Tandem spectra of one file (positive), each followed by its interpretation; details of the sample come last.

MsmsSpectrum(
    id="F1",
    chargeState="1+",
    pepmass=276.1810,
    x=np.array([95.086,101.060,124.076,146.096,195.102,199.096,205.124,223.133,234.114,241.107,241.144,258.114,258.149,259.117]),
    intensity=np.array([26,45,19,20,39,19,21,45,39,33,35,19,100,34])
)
Precursor loses H2O + NH3 to 241.144. Ion formula probably C13H26NO5+. Estimated probability 0.51. Eluted at 2.3 min.

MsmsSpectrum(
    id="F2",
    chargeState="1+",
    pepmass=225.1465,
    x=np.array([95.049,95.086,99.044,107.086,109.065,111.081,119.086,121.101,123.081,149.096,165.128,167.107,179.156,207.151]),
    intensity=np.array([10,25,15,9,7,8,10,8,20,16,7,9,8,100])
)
No confident match or formula. Eluted at 2.4 min.

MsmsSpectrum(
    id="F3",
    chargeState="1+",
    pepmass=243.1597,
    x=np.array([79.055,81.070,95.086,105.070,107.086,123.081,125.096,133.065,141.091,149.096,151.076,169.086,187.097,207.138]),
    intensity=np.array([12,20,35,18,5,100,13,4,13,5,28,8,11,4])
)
Precursor loses C4H8 to 187.097. Fragment formulas: 141.091 C8H13O2+, 105.070 C8H9+, 95.086 C7H11+, 81.070 C6H9+. C13H23O4+; most likely C13H22O4 as [M+H]+. No structure assigned. Estimated probability 0.89. Eluted at 2.4 min.

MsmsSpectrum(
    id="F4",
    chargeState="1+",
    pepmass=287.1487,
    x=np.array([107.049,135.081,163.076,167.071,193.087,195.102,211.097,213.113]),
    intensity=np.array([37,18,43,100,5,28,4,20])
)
Assigned ions: 213.113 C11H17O4+, 195.102 C11H15O3+, 167.071 C9H11O3+, 107.049 C7H7O+. [M+H]+ of C14H22O6; best candidate, uncertain: COc1cc(CCCO)cc(OC)c1OC(CO)CO. Estimated probability 0.68. Eluted at 2.4 min.
Possible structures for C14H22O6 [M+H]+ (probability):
0.68 COc1cc(CCCO)cc(OC)c1OC(CO)CO
0.32 other

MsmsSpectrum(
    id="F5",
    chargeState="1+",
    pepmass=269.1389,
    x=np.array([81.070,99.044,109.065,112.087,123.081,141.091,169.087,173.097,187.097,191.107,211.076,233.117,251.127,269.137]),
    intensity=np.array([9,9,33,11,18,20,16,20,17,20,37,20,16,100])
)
Precursor loses H2O to 251.127, 2 H2O to 233.117. By mass alone: 99.044 C5H7O2+, 81.070 C6H9+. Eluted at 2.5 min.

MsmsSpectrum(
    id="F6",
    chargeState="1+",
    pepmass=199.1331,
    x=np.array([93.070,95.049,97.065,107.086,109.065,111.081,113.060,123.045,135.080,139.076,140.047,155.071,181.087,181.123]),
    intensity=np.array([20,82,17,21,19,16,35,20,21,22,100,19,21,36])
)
Precursor loses H2O to 181.123. Fragments: 181.123 C11H17O2+, 139.076 C8H11O2+, 113.060 C6H9O2+, 95.049 C6H7O+. C11H19O3+; most likely C11H18O3 as [M+H]+. No structure assigned. Estimated probability 0.83. Eluted at 2.5 min.

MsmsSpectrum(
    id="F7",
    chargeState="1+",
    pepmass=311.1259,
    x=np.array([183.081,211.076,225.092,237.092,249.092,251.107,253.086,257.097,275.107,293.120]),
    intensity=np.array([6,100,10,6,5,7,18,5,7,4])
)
Ranked ion formulas (unconfirmed): C17H20NaO4+, score 0.11. Eluted at 2.5 min.

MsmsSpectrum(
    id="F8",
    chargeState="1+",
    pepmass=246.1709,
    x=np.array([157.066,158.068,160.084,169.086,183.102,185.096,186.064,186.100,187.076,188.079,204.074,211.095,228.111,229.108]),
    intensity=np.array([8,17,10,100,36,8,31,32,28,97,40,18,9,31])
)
Composition C12H24NO4+; not identified further. This scan alone may not settle the call. Some main peaks are unassigned, so the spectrum may be mixed. Eluted at 2.5 min.

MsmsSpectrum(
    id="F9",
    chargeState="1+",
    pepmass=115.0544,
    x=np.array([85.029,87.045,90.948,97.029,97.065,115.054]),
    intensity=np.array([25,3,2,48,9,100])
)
Ion formula probably C9H7+. Possibly formed in the source. Eluted at 2.6 min.

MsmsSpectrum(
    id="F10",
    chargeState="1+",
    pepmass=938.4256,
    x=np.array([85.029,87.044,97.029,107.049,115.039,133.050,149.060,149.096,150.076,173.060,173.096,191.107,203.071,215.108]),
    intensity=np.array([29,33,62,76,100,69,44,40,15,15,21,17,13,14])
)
Fragment formulas: 133.050 C5H9O4+, 115.039 C5H7O3+, 107.049 C7H7O+, 97.029 C5H5O2+. Ion formula probably C42H68NO22+. Estimated probability 0.81. Eluted at 2.6 min.

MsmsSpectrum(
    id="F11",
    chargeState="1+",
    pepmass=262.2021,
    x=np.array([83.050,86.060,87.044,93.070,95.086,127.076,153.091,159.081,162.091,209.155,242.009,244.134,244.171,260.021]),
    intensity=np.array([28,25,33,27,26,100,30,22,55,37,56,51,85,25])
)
Main product ions: 209.155 C13H21O2+, 127.076 C7H11O2+, 95.086 C7H11+, 93.070 C7H9+, 87.044 C4H7O2+, 83.050 C5H7O+. Ion formula probably C13H28NO4+. Eluted at 2.6 min.

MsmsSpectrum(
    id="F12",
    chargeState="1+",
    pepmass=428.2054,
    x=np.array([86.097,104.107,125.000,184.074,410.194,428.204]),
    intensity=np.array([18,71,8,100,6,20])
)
Fragment formulas: 184.074 C5H15NO4P+, 104.107 C5H14NO+, 86.097 C5H12N+. Probably LPC 9:1;O2, C17H34NO9P, as [M+H]+. Estimated probability 0.78. Eluted at 2.6 min.

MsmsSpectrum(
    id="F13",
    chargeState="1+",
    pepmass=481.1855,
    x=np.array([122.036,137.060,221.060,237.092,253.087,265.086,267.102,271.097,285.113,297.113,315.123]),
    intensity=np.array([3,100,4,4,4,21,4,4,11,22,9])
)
Assigned ions: 297.113 C18H17O4+, 137.060 C8H9O2+. Ion formula probably C27H29O8+. Estimated probability 0.86. Eluted at 2.6 min.

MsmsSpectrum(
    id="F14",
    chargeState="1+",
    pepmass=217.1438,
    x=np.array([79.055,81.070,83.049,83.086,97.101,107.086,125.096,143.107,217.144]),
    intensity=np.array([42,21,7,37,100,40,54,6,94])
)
Fragment formulas: 107.086 C8H11+, 97.101 C7H13+, 83.086 C6H11+, 83.049 C5H7O+, 81.070 C6H9+, 79.055 C6H7+. A weak lead: MG 8:0;O, C11H22O5, [M+H-H2O]+. Estimated probability 0.70. Eluted at 2.6 min.

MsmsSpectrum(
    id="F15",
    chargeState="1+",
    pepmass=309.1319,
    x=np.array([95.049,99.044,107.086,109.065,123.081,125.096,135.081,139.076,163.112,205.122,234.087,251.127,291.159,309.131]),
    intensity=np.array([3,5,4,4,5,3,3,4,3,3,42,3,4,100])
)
Main product ions: 139.076 C8H11O2+, 109.065 C7H9O+, 99.044 C5H7O2+. [M+Na]+ of C14H22O6; best candidate, uncertain: COc1cc(CCCO)cc(OC)c1OC(CO)CO. Estimated probability 0.52. Eluted at 2.6 min.
Possible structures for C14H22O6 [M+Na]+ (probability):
0.52 COc1cc(CCCO)cc(OC)c1OC(CO)CO
0.48 other

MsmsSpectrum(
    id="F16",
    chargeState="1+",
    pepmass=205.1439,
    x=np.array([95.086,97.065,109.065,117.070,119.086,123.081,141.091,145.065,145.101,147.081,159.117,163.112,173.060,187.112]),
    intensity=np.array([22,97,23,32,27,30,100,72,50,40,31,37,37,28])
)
Assigned ions: 141.091 C8H13O2+, 119.086 C9H11+, 117.070 C9H9+, 109.065 C7H9O+, 97.065 C6H9O+, 95.086 C7H11+. C10H21O4+; most likely C10H20O4 as [M+H]+. No structure assigned. Estimated probability 0.80. Eluted at 2.7 min.

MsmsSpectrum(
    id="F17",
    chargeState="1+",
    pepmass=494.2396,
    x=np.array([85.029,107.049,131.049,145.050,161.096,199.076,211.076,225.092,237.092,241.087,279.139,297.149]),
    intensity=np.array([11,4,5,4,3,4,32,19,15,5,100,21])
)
Peaks explained: 297.149 C19H21O3+, 241.087 C15H13O3+, 237.092 C16H13O2+, 225.092 C15H13O2+, 211.076 C14H11O2+, 85.029 C4H5O2+. C25H36NO9+; most likely C25H32O9 as [M+NH4]+. No structure assigned. Some main peaks are unassigned, so the spectrum may be mixed. Eluted at 2.7 min.

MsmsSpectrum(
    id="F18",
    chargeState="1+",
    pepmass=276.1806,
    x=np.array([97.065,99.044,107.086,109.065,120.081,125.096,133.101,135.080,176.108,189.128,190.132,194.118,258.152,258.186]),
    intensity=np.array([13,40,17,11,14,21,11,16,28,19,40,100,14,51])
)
C13H26NO5+; most likely C13H25NO5 as [M+H]+. No structure assigned. This scan alone may not settle the call. Estimated probability 0.77. Eluted at 2.8 min.

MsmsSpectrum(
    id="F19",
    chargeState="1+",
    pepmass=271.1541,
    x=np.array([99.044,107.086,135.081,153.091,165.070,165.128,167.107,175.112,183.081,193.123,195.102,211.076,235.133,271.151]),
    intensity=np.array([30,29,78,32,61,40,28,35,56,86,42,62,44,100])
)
Precursor loses 2 H2O to 235.133. By mass alone: 107.086 C8H11+. Eluted at 2.8 min.

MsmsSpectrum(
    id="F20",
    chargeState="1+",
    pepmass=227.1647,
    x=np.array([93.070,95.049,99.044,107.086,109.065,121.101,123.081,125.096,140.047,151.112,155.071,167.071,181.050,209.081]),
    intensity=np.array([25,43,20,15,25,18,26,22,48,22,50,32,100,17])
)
Main product ions: 155.071 C8H11O3+, 151.112 C10H15O+, 109.065 C7H9O+, 99.044 C5H7O2+, 95.049 C6H7O+, 93.070 C7H9+. C13H23O3+; most likely C13H22O3 as [M+H]+. No structure assigned. Estimated probability 0.96. Eluted at 2.8 min.

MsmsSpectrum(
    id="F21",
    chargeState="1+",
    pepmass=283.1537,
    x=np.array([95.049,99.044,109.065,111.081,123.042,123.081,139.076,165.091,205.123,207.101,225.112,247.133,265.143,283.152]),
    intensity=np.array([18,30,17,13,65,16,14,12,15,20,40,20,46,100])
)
Precursor loses H2O to 265.143, 2 H2O to 247.133. Eluted at 2.8 min.

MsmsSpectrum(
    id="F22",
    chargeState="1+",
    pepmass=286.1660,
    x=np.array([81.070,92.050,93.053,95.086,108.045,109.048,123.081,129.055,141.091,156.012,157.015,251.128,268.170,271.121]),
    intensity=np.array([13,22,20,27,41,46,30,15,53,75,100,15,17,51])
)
Precursor loses H2O + NH3 to 251.128. Fragment formulas: 141.091 C8H13O2+, 95.086 C7H11+. Ion formula probably C14H24NO5+. Eluted at 2.8 min.

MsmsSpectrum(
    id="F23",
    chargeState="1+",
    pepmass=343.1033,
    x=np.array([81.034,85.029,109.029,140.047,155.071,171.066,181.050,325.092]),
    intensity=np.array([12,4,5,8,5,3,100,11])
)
Precursor loses H2O to 325.092, C6H10O5 to 181.050. Fragments: 181.050 C9H9O4+, 81.034 C5H5O+. [M+H-H2O]+ of C15H20O10; a weak lead is COc1cc(C(=O)OCC2OC(O)C(O)C(O)C2O)cc(OC)c1O or something close to it. Estimated probability 0.59. Eluted at 2.8 min.
Possible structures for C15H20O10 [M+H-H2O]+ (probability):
0.59 COc1cc(C(=O)OCC2OC(O)C(O)C(O)C2O)cc(OC)c1O
0.05 Benzoic acid + 1O, 2MeO, O-Hex, COc1cc(C(=O)OC2OC(CO)C(O)C(O)C2O)cc(OC)c1O
0.36 other

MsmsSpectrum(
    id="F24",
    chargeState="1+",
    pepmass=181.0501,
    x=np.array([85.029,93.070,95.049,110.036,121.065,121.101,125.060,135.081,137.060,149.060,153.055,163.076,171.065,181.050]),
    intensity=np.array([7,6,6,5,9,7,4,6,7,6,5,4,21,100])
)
Precursor loses CO to 153.055, CO2 to 137.060, C3H2O3 to 95.049. Fragments: 137.060 C8H9O2+, 93.070 C7H9+, 85.029 C4H5O2+. Composition C9H9O4+; not identified further. Estimated probability 1.00. Eluted at 2.8 min.

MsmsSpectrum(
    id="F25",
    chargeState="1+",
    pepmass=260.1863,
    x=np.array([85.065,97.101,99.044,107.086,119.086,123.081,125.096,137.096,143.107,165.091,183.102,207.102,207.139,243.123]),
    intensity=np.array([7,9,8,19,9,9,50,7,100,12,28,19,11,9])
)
Fragments: 183.102 C10H15O3+, 143.107 C8H15O2+, 107.086 C8H11+. C13H26NO4+; most likely C13H22O4 as [M+NH4]+. No structure assigned. Estimated probability 0.90. Eluted at 2.8 min.

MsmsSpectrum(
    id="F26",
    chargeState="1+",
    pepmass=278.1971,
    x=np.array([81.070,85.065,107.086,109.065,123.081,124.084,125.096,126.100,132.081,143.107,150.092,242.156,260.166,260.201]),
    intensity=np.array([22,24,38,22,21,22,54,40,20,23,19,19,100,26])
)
Ion formula probably C13H28NO5+. This scan alone may not settle the call. Estimated probability 0.77. Eluted at 2.9 min.

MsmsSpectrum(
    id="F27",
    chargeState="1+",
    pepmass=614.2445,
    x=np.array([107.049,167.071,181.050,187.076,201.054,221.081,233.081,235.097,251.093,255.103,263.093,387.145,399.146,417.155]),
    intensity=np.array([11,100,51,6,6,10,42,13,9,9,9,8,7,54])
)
Main product ions: 417.155 C22H25O8+, 235.097 C13H15O4+, 233.081 C13H13O4+, 181.050 C9H9O4+, 167.071 C9H11O3+, 107.049 C7H7O+. [M+NH4]+ of C28H36O14; a weak lead is COc1cc(C(=O)C2COC(c3cc(OC)c(OC4OC(CO)C(O)C(O)C4O)c(OC)c3)C2CO)cc(OC)c1O or something close to it. Estimated probability 0.52. Eluted at 2.9 min.

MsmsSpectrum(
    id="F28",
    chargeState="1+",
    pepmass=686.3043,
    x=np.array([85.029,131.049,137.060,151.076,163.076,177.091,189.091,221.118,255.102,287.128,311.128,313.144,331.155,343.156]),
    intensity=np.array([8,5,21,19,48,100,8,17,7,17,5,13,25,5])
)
Fragment formulas: 331.155 C19H23O5+, 177.091 C11H13O2+, 163.076 C10H11O2+, 137.060 C8H9O2+. [M+NH4]+ of C32H44O15; a weak lead is COc1cc(C2Oc3c(OC)cc(CCCOC4OC(CO)C(O)C(O)C4O)cc3C2COC2OC(C)C(O)C(O)C2O)ccc1O or something close to it. Likely class: 2-arylbenzofuran flavonoids. Estimated probability 0.53. Eluted at 2.9 min.
Possible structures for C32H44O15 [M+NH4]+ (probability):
0.18 COc1cc(C2Oc3c(OC)cc(CCCO)cc3C2COC2OC(COC3OC(C)C(O)C(O)C3O)C(O)C(O)C2O)ccc1O
0.14 COc1cc(C2Oc3c(OC)cc(CCCOC4OC(CO)C(O)C(O)C4O)cc3C2COC2OC(C)C(O)C(O)C2O)ccc1O
0.06 COc1cc(C2Oc3c(OC)cc(CCCO)cc3C2COC2OC(CO)C(O)C(O)C2O)ccc1OC1OC(C)C(O)C(O)C1O (in silico)
0.62 other

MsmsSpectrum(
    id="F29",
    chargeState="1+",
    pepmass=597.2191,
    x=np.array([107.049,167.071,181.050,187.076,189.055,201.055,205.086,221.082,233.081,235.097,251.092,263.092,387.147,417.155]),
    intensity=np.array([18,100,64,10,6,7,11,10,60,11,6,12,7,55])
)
Precursor loses C6H12O6 to 417.155. Main product ions: 417.155 C22H25O8+, 263.092 C14H15O5+, 233.081 C13H13O4+, 181.050 C9H9O4+, 167.071 C9H11O3+, 107.049 C7H7O+. [M+H]+ of C28H36O14; a weak lead is COc1cc(C(=O)C2COC(c3cc(OC)c(OC4OC(CO)C(O)C(O)C4O)c(OC)c3)C2CO)cc(OC)c1O or something close to it. Estimated probability 0.51. Eluted at 3.0 min.

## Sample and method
Organism listed for the study: Homo sapiens
MS platform: Q Exactive
This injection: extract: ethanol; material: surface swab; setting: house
Project: Homechem LCMS data
Tags: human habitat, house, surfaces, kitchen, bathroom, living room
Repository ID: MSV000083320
